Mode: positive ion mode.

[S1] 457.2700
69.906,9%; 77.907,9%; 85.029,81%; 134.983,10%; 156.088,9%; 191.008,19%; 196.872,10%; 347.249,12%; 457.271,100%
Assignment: Peaks explained: 191.008 C4H9NaO5P+, 134.983 CH5NaO4P+, 85.029 C4H5O2+. Tentative composition C22H43NaO6P+. RT 7.9 min.
Candidates for C22H43O6P [M+Na]+, with the chance of each: CCCCCCCCCCCCCCCCCC(=O)OCC1COP(=O)(OC)O1 (in silico): 10% | something else: 90%

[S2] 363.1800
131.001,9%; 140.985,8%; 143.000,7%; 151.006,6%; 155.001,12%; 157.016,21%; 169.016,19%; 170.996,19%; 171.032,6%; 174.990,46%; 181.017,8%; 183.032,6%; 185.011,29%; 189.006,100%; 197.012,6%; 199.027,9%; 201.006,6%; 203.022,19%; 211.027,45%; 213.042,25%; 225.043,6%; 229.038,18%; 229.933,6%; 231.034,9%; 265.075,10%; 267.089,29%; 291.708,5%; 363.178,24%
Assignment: Reads as metal adduct ion. RT 8.1 min.

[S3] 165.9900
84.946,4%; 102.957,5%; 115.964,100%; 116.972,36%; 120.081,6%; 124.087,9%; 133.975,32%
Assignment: Reads as inorganic or metal-containing ion. RT 7.9 min.

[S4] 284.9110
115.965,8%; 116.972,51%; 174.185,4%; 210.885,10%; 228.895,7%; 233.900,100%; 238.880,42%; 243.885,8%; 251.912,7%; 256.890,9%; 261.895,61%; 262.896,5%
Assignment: Reads as inorganic or metal-containing ion. RT 8.2 min.

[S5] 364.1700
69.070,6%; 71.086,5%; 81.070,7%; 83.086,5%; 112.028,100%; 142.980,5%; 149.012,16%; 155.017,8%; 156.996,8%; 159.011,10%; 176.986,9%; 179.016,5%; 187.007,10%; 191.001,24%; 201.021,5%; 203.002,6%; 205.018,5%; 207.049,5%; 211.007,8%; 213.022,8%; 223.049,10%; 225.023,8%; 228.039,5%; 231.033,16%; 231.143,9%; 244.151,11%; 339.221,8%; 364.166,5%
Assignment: Probably not a sample metabolite as such: calcium adduct ion, CaC16H33O4Cl+. RT 7.9 min.

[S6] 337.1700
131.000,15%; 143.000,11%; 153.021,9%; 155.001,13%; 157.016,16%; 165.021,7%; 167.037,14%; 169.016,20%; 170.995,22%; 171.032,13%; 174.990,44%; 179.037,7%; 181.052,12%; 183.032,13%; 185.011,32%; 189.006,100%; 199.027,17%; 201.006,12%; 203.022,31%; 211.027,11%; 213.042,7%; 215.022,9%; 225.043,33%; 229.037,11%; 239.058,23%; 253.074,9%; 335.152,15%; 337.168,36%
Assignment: Probably not a sample metabolite as such: nickel adduct ion, NiC15H35O2S+. RT 7.9 min.

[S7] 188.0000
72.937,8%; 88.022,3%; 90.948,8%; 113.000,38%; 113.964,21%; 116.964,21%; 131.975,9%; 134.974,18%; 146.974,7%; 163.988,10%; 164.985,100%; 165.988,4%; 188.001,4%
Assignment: Reads as inorganic or metal-containing ion. RT 8.0 min.

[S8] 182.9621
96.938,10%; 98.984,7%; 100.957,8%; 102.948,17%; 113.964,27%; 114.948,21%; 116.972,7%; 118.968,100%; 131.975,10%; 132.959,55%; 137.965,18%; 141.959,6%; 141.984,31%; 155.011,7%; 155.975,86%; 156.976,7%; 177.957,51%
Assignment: Reads as inorganic or metal-containing ion. RT 7.9 min.

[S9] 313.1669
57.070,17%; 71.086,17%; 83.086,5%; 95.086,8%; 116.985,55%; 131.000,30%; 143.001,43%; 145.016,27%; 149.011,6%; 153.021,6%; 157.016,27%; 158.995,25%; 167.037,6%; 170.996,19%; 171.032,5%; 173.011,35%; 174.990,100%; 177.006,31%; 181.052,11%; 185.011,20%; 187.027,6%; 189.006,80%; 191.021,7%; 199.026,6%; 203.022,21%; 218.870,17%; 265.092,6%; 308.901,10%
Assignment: Small ions: 95.086 C7H11+, 83.086 C6H11+, 71.086 C5H11+, 57.070 C4H9+. No confident formula. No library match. RT 8.2 min.

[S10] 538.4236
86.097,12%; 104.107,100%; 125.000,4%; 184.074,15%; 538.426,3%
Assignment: Peaks explained: 184.074 C5H15NO4P+, 104.107 C5H14NO+. C28H61NO6P+; most likely C28H60NO6P as [M+H]+. No structure assigned. Likely class: Glycerophospholipids. RT 7.9 min.

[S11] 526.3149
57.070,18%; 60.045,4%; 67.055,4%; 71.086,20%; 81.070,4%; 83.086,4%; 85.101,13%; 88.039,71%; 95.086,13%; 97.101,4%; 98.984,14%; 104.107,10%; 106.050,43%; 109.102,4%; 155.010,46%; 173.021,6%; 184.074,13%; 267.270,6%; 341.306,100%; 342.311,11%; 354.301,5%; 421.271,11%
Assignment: A weak lead: LPS 18:0, C24H48NO9P, [M+H]+. RT 8.2 min.

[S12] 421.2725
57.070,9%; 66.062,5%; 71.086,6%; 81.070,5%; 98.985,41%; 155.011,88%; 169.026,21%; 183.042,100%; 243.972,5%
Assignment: Fragments: 183.042 C5H12O5P+, 155.011 C3H8O5P+, 98.985 H4O4P+. Tentative composition C21H42O6P+. RT 7.9 min.

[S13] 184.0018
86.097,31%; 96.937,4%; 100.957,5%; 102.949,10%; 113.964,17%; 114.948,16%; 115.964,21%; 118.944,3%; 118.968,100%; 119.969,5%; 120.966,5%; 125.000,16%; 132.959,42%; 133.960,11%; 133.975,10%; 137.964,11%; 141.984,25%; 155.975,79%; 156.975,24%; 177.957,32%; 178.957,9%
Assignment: Reads as inorganic or metal-containing ion. RT 8.0 min.

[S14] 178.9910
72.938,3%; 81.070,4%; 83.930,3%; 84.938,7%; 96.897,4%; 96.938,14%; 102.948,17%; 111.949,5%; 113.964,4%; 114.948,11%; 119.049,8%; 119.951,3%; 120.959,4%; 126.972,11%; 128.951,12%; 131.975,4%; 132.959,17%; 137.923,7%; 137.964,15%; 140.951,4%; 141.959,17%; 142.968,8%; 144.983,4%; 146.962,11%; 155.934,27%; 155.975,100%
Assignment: Reads as inorganic or metal-containing ion. RT 8.0 min.

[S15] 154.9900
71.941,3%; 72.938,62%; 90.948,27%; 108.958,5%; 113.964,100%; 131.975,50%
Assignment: Reads as inorganic or metal-containing ion. RT 8.0 min.

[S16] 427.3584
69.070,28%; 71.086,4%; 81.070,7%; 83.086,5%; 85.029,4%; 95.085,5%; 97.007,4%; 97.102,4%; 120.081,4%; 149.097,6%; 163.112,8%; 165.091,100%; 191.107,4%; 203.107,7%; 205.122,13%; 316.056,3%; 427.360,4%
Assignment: C29H47O2+; most likely C29H46O2 as [M+H]+. No structure assigned. Likely class: Prenol lipids. RT 8.0 min.
Candidates for C29H46O2 [M+H]+, with the chance of each: CC(C)=CCCC(C)=CCCC(C)CCCC1(C)CCc2c(C)c(O)c(C)c(C)c2O1: 48% | something else: 52%

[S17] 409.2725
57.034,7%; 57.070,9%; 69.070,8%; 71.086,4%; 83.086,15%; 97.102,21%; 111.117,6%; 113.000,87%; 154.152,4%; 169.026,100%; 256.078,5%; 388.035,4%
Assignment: C20H42O6P+; most likely C20H41O6P as [M+H]+. No structure assigned. RT 8.1 min.
Candidates for C20H41O6P [M+H]+, with the chance of each: CCCCCCCCCCCCCCCC1OCC(COP(=O)(O)OC)O1 (in silico): 19% | something else: 81%

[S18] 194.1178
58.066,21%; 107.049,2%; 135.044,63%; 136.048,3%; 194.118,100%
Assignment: Neutral losses: C3H9N to 135.044. [M]+ of C11H16NO2; best candidate, uncertain: (4-carboxyphenyl)methyl-trimethylazanium, C[N+](C)(C)Cc1ccc(C(=O)O)cc1. RT 8.0 min.
Candidates for C11H16NO2 [M]+, with the chance of each: (4-carboxyphenyl)methyl-trimethylazanium, C[N+](C)(C)Cc1ccc(C(=O)O)cc1: 58% | (3-carboxyphenyl)methyl-trimethylazanium, C[N+](C)(C)Cc1cccc(C(=O)O)c1: 6% | something else: 36%

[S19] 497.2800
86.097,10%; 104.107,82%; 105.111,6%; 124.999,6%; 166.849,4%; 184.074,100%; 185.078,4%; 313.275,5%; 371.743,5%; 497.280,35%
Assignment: Small ions: 104.107 C5H14NO+, 86.097 C5H12N+. No confident formula. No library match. RT 8.2 min.

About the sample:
Organism or sample type: Mus musculus
MS platform: Q Exactive
Preparation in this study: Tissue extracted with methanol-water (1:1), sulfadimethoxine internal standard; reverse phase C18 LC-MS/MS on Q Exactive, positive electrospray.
Extract: methanol-water (1:1)
Method: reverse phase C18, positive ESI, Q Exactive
Project: ABX 3D Mouse Plates 1-16
Repository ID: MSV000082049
